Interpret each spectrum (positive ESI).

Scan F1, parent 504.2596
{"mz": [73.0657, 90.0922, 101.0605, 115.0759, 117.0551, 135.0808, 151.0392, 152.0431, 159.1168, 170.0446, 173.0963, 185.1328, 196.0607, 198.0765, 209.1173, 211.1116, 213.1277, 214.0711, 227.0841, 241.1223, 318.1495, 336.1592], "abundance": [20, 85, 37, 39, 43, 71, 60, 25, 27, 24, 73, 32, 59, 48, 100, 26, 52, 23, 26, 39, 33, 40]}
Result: C27H38NO8+; most likely C27H37NO8 as [M+H]+. No structure assigned. tR 9.3 min.
Assigned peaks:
m/z 73.0657 C4H9O+
m/z 90.0922 C4H12NO+
m/z 101.0605 C5H9O2+
m/z 115.0759 C6H11O2+
m/z 117.0551 C5H9O3+
m/z 151.0392 C8H7O3+
m/z 159.1168 C12H15+
m/z 170.0446 C7H8NO4+
m/z 173.0963 C12H13O+
m/z 185.1328 C14H17+
m/z 196.0607 C9H10NO4+
m/z 198.0765 C9H12NO4+
m/z 209.1173 C12H17O3+
m/z 211.1116 C15H15O+
m/z 213.1277 C15H17O+
m/z 214.0711 C9H12NO5+
m/z 241.1223 C16H17O2+
m/z 336.1592 C18H24O6+•

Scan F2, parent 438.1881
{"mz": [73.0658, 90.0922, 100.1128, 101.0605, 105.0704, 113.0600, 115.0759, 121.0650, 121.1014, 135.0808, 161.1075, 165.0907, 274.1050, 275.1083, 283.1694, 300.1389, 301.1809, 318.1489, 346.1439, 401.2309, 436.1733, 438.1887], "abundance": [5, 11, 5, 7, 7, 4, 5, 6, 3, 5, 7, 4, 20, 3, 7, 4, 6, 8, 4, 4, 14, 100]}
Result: C23H29NNaO6+; most likely C23H29NO6 as [M+Na]+. No structure assigned. This scan alone may not settle the call. tR 9.4 min.
Assigned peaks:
m/z 73.0658 C4H9O+
m/z 90.0922 C4H12NO+
m/z 100.1128 C6H14N+
m/z 101.0605 C5H9O2+
m/z 105.0704 C8H9+
m/z 113.0600 C6H9O2+
m/z 115.0759 C6H11O2+
m/z 121.1014 C9H13+
m/z 165.0907 C10H13O2+
m/z 274.1050 C13H17NNaO4+
m/z 283.1694 C19H23O2+
m/z 300.1389 C21H18NO+
m/z 301.1809 C19H25O3+
m/z 438.1887 C23H29NNaO6+ precursor
Ranked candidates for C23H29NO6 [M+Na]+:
CC=C(C=C(C)C=C(C)C=CC=C(C)C(=O)C1C(=O)NC2(O)CCOC12)C(=O)OC: 0.10
something else: 0.90

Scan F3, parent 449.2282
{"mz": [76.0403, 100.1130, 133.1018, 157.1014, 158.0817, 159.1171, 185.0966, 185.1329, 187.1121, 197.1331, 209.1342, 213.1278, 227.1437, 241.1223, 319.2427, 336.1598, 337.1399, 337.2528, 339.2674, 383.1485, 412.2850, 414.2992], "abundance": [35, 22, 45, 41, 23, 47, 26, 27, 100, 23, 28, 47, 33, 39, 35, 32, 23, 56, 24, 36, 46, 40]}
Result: Likely calcium adduct ion: CaC17H37N4O7+. tR 9.4 min.

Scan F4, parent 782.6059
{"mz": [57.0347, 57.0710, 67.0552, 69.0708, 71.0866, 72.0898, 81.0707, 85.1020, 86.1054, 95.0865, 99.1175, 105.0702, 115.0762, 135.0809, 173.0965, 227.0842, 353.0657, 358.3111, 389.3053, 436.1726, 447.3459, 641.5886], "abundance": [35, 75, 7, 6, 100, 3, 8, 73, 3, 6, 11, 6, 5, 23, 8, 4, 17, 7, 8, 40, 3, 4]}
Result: Tentative composition C45H85NO7P+. tR 9.7 min.
Assigned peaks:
m/z 57.0347 C3H5O+
m/z 57.0710 C4H9+
m/z 67.0552 C5H7+
m/z 69.0708 C5H9+
m/z 71.0866 C5H11+
m/z 81.0707 C6H9+
m/z 85.1020 C6H13+
m/z 95.0865 C7H11+
m/z 99.1175 C7H15+
m/z 105.0702 C8H9+
m/z 115.0762 C6H11O2+
m/z 173.0965 C12H13O+
m/z 358.3111 C24H40NO+
m/z 389.3053 C25H41O3+

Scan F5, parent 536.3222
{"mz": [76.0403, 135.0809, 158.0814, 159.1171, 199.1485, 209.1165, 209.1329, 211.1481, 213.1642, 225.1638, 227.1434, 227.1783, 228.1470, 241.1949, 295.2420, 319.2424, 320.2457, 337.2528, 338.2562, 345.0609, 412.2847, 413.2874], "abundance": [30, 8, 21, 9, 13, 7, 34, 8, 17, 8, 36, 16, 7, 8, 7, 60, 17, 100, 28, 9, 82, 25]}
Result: Small ions: 159.1171 C12H15+, 76.0403 C2H6NO2+. No confident formula. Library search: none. tR 9.7 min.

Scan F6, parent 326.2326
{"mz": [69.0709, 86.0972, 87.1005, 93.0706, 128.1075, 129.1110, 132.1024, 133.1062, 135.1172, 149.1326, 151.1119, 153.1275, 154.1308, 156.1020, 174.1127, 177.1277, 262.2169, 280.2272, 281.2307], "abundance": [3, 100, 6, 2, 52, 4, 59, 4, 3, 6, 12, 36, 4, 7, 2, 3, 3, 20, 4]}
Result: Likely N-<9,10-dihydrojasmonoyl>-(S)-isoleucine, CCCCCC1C(=O)CCC1CC(=O)NC(C(=O)O)C(C)CC or a close isomer (C18H31NO4, [M+H]+). Class: Carboxylic acids and derivatives. tR 9.4 min.
Assigned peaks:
m/z 86.0972 C5H12N+
m/z 128.1075 C7H14NO+
m/z 132.1024 C6H14NO2+
m/z 149.1326 C11H17+
m/z 151.1119 C10H15O+
m/z 153.1275 C10H17O+
m/z 156.1020 C8H14NO2+
m/z 280.2272 C17H30NO2+ (CH2O2 lost)
Ranked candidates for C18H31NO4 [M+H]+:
N-<9,10-dihydrojasmonoyl>-(S)-isoleucine, CCCCCC1C(=O)CCC1CC(=O)NC(C(=O)O)C(C)CC: 0.71
something else: 0.29

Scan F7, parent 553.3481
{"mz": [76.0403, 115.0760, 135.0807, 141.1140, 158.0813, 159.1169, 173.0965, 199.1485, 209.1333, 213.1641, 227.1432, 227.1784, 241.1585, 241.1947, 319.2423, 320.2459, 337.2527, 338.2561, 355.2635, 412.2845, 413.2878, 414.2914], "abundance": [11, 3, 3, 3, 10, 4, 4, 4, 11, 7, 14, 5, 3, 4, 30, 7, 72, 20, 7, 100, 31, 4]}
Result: Tentative composition C29H49N2O8+. tR 9.6 min.

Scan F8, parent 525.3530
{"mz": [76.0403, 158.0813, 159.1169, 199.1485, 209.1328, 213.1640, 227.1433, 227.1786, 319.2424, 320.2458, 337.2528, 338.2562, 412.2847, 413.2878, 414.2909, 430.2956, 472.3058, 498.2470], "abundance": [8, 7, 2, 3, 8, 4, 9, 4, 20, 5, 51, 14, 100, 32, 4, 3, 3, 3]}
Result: C28H49N2O7+; most likely C28H45NO7 as [M+NH4]+. No structure assigned. tR 9.4 min.

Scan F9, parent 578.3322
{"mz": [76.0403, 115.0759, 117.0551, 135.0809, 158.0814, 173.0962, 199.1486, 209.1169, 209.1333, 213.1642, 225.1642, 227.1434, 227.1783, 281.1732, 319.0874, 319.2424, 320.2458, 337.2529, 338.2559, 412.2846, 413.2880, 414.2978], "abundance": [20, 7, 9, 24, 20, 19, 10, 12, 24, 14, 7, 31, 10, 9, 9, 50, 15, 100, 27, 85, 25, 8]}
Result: Small ions: 117.0551 C5H9O3+, 115.0759 C6H11O2+, 76.0403 C2H6NO2+. No confident formula. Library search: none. tR 9.4 min.

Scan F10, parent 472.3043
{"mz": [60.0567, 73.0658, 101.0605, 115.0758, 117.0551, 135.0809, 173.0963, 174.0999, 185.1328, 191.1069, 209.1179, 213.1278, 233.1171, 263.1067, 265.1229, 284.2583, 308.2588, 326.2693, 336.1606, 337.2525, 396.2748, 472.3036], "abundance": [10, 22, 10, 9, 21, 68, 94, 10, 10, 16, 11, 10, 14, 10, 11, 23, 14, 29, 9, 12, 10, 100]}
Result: Likely Glycoursodeoxycholic acid, CC(CCC(=O)NCC(=O)O)C1CCC2C3C(O)CC4CC(O)CCC4(C)C3CCC12C or a close isomer (C26H43NO5, [M+Na]+). This scan alone may not settle the call. tR 9.6 min.
Assigned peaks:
m/z 73.0658 C4H9O+
m/z 101.0605 C5H9O2+
m/z 115.0758 C6H11O2+
m/z 117.0551 C5H9O3+
m/z 173.0963 C12H13O+
m/z 185.1328 C14H17+
m/z 191.1069 C12H15O2+
m/z 209.1179 C12H17O3+
m/z 213.1278 C15H17O+
m/z 233.1171 C14H17O3+
m/z 284.2583 C17H34NO2+
m/z 308.2588 C19H34NO2+
m/z 472.3036 C26H43NNaO5+ precursor
Ranked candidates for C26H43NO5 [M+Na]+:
glycodeoxycholic acid, CC(CCC(=O)NCC(=O)O)C1CCC2C3CCC4CC(O)CCC4(C)C3CC(O)C12C: 0.11
Glycohyodeoxycholic acid, CC(CCC(=O)NCC(=O)O)C1CCC2C3CC(O)C4CC(O)CCC4(C)C3CCC12C: 0.07
CC(CCC(=O)O)C1CCC2C3C(O)CC4CC(OC(=O)CN)CCC4(C)C3CCC12C: 0.07
Glycoursodeoxycholic acid, CC(CCC(=O)NCC(=O)O)C1CCC2C3C(O)CC4CC(O)CCC4(C)C3CCC12C: 0.03
something else: 0.72

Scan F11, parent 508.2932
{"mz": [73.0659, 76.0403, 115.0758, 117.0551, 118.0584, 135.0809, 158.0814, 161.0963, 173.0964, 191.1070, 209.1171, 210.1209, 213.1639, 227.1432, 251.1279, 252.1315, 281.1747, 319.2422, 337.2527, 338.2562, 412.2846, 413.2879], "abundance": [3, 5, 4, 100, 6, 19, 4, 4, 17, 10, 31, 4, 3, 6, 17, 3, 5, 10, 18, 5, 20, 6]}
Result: Tentative composition C27H42NO8+. tR 9.4 min.
Assigned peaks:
m/z 117.0551 C5H9O3+
m/z 158.0814 C7H12NO3+
m/z 173.0964 C12H13O+
m/z 191.1070 C12H15O2+
m/z 209.1171 C12H17O3+
m/z 227.1432 C16H19O+
m/z 251.1279 C14H19O4+
m/z 281.1747 C16H25O4+
m/z 319.2422 C24H31+
m/z 337.2527 C24H33O+
m/z 412.2846 C26H38NO3+ (CH4O5 lost)

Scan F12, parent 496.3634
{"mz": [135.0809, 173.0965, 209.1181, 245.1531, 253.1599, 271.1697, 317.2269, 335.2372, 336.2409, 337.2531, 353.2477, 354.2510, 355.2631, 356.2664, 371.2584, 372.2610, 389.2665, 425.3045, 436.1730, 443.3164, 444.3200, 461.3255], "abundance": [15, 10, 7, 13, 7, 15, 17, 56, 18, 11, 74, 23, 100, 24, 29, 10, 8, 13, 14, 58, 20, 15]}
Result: Ion formula C28H50NO6+; adduct and structure open. Much of the strong signal is not assigned to this ion. tR 9.3 min.

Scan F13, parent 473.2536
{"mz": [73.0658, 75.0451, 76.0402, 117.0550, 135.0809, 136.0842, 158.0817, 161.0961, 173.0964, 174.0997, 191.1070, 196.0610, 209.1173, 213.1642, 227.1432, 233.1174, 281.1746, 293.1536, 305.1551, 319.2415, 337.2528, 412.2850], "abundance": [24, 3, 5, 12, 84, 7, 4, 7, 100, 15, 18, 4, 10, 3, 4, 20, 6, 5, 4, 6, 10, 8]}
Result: Tentative composition C27H37O7+. tR 9.3 min.
Assigned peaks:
m/z 73.0658 C4H9O+
m/z 117.0550 C5H9O3+
m/z 161.0961 C11H13O+
m/z 173.0964 C12H13O+
m/z 191.1070 C12H15O2+
m/z 209.1173 C12H17O3+
m/z 227.1432 C16H19O+
m/z 233.1174 C14H17O3+
m/z 281.1746 C16H25O4+
m/z 293.1536 C20H21O2+
m/z 319.2415 C24H31+
m/z 337.2528 C24H33O+

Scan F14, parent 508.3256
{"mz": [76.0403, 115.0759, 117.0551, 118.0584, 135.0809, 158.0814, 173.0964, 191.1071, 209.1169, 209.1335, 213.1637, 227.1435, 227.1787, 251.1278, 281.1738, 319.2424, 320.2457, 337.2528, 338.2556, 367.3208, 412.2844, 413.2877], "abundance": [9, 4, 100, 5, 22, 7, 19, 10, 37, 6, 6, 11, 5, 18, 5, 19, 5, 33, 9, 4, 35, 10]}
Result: Tentative composition C28H46NO7+. tR 9.5 min.
Assigned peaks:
m/z 76.0403 C2H6NO2+
m/z 115.0759 C6H11O2+
m/z 117.0551 C5H9O3+
m/z 158.0814 C7H12NO3+
m/z 173.0964 C12H13O+
m/z 191.1071 C12H15O2+
m/z 209.1169 C12H17O3+
m/z 209.1335 C16H17+
m/z 213.1637 C16H21+
m/z 227.1435 C16H19O+
m/z 251.1278 C14H19O4+
m/z 367.3208 C23H43O3+
m/z 412.2844 C26H38NO3+ (C2H8O4 lost)

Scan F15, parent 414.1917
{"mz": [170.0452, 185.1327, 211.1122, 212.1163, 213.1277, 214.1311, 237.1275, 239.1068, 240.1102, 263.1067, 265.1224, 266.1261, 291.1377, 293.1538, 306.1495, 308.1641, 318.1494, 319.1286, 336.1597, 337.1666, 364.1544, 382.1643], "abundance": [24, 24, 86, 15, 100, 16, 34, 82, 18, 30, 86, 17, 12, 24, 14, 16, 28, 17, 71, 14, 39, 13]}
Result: C23H28NO6+; most likely C23H27NO6 as [M+H]+. No structure assigned. tR 9.6 min.
Assigned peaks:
m/z 170.0452 C7H8NO4+
m/z 185.1327 C14H17+
m/z 211.1122 C15H15O+
m/z 213.1277 C15H17O+
m/z 237.1275 C17H17O+
m/z 239.1068 C16H15O2+
m/z 263.1067 C18H15O2+
m/z 265.1224 C18H17O2+
m/z 291.1377 C20H19O2+
m/z 293.1538 C20H21O2+
m/z 306.1495 C20H20NO2+
m/z 308.1641 C20H22NO2+
m/z 318.1494 C21H20NO2+ (C2H8O4 lost)
m/z 336.1597 C21H22NO3+ (C2H6O3 lost)
m/z 337.1666 C18H25O6+ (C5H3N lost)
m/z 364.1544 C22H22NO4+ (CH6O2 lost)
m/z 382.1643 C22H24NO5+ (CH4O lost)

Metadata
Organism or sample type: Fusarium fujikuroi
Mass spectrometer: Q Exactive
Material: culture extract
Medium: low-nitrogen ICI medium (6 mM NH4NO3)
Treatment: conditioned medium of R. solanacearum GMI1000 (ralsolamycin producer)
Dataset: Fusarium
